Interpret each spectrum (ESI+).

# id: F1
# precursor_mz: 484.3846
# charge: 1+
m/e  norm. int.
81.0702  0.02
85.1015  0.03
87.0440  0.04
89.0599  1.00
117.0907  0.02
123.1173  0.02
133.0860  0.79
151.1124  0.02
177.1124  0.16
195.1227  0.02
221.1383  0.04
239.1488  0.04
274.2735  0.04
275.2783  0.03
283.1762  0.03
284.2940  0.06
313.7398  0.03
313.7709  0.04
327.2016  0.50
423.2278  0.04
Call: C24H54NO8+; most likely C24H50O8 as [M+NH4]+. No structure assigned. Likely class: Organooxygen compounds. Retention 10.1 min.
Peak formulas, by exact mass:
  89.0599 C4H9O2+
  133.0860 C6H13O3+
  177.1124 C8H17O4+
  239.1488 C10H23O6+
  327.2016 C14H31O8+
Candidates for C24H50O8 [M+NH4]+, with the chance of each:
  CCCCCCCCC(C)OCCOCCOCCOCCOCCOCCOCCO (in silico) (0.07)
  CCCCCCCCCCOCCOCCOCCOCCOCCOCCOCCO (0.05)
  CCCCCCC(CCC)OCCOCCOCCOCCOCCOCCOCCO (0.05)
  CCCCCC(CCCC)OCCOCCOCCOCCOCCOCCOCCO (0.04)
  CCCCCCCC(CC)OCCOCCOCCOCCOCCOCCOCCO (in silico) (0.03)
  none of these (0.76)

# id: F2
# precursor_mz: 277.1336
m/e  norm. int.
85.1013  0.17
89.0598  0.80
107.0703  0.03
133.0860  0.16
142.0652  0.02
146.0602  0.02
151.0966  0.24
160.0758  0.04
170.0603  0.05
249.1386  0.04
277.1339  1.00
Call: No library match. No confident formula. Low-mass fragments fit 85.1013 C6H13+. Retention 9.9 min.

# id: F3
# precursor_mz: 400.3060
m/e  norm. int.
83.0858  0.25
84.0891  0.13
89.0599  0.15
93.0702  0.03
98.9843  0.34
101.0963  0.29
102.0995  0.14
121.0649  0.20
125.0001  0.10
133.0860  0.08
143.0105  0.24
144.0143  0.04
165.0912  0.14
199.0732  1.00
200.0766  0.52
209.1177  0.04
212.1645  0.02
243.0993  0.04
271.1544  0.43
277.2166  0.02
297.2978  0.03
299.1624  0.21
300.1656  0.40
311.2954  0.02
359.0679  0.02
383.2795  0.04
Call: C22H42NO5+; most likely C22H38O5 as [M+NH4]+. No structure assigned. Much of the strong signal is not assigned to this ion. Retention 10.3 min.

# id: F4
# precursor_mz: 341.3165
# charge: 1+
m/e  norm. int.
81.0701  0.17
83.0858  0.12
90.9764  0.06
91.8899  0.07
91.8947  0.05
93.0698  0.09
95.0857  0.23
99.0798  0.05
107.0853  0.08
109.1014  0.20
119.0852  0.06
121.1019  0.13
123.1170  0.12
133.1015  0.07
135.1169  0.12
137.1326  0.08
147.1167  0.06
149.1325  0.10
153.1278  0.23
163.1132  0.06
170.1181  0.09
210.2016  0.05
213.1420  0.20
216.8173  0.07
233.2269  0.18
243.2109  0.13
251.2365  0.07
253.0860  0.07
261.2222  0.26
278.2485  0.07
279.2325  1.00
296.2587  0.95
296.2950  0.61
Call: C20H41N2O2+; most likely C20H40N2O2 as [M+H]+. No structure assigned. A better scan would help confirm this. Retention 10.2 min.
Peak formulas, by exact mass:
  81.0701 C6H9+
  83.0858 C6H11+
  93.0698 C7H9+
  95.0857 C7H11+
  99.0798 C6H11O+
  107.0853 C8H11+
  109.1014 C8H13+
  119.0852 C9H11+
  121.1019 C9H13+
  123.1170 C9H15+
  133.1015 C10H13+
  135.1169 C10H15+
  137.1326 C10H17+
  147.1167 C11H15+
  149.1325 C11H17+
  153.1278 C10H17O+
  170.1181 C9H16NO2+
  233.2269 C17H29+
  251.2365 C17H31O+
  278.2485 C18H32NO+
  296.2587 C18H34NO2+
  296.2950 C19H38NO+

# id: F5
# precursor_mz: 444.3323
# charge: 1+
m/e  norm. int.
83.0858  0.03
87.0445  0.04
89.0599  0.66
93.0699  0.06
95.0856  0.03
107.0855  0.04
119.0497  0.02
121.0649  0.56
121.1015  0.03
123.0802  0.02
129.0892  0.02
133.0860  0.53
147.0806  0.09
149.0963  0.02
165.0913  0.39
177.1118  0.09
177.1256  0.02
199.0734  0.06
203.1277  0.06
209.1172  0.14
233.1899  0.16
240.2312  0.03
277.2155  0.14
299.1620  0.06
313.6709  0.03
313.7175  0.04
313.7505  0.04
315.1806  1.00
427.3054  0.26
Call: [M+NH4]+ of C24H42O6, probably CC(C)(C)CC(C)(C)c1ccc(OCCOCCOCCOCCOCCO)cc1. Likely class: Benzene and substituted derivatives. Retention 10.3 min.
Peak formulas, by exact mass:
  93.0699 C7H9+
  121.0649 C8H9O+
  147.0806 C10H11O+
  165.0913 C10H13O2+
  203.1277 C10H19O4+
  209.1172 C12H17O3+
  233.1899 C16H25O+
  315.1806 C16H27O6+
  427.3054 C24H43O6+
Candidates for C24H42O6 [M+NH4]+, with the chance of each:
  CC(C)(C)CC(C)(C)c1ccc(OCCOCCOCCOCCOCCO)cc1 (0.75)
  none of these (0.25)

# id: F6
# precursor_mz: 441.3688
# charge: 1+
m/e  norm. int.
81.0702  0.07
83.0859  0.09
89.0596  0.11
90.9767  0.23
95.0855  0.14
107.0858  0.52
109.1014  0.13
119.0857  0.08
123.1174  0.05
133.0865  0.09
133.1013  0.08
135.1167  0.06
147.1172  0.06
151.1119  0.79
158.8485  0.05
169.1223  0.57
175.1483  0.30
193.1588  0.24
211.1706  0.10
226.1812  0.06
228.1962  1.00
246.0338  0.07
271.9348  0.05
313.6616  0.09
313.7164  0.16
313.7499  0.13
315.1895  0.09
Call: Ion formula probably C25H49N2O4+. Another ion of the same compound would help confirm this. Retention 10.3 min.
Peak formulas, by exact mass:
  81.0702 C6H9+
  83.0859 C6H11+
  95.0855 C7H11+
  107.0858 C8H11+
  109.1014 C8H13+
  119.0857 C9H11+
  123.1174 C9H15+
  133.1013 C10H13+
  135.1167 C10H15+
  147.1172 C11H15+
  151.1119 C10H15O+
  169.1223 C10H17O2+
  175.1483 C13H19+
  193.1588 C13H21O+
  226.1812 C13H24NO2+
  228.1962 C13H26NO2+

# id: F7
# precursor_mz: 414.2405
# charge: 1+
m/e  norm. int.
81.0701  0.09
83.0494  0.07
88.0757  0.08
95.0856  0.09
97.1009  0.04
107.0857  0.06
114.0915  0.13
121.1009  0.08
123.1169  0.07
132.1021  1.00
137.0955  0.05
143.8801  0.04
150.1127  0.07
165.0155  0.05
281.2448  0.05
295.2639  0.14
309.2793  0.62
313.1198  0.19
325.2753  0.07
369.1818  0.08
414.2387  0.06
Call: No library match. Ranked ion formulas (unconfirmed): C21H37NO5P+ 0.18. Low-mass fragments fit 150.1127 C6H16NO3+, 132.1021 C6H14NO2+, 123.1169 C9H15+, 121.1009 C9H13+, 114.0915 C6H12NO+, 107.0857 C8H11+, 95.0856 C7H11+, 88.0757 C4H10NO+, 83.0494 C5H7O+, 81.0701 C6H9+. Retention 10.0 min.

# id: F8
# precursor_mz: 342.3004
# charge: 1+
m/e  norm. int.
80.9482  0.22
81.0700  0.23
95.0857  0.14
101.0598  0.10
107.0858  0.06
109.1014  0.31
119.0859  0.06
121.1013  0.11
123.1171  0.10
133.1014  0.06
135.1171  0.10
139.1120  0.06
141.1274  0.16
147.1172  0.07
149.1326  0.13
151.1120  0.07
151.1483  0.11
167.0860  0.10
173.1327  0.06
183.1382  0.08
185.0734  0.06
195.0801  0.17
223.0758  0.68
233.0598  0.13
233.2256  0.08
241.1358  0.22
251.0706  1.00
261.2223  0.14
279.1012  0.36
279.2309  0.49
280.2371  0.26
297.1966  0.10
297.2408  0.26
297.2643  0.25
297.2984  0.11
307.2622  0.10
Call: Ion formula probably C20H40NO3+. The call may need more than this one scan. Retention 10.1 min.

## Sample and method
Source given for the study: Ocean Environmental Samples
MS platform: Q Exactive
Sample: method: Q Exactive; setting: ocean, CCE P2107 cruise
Title: 220420 CCEP2107JA EnvMetabOrbi
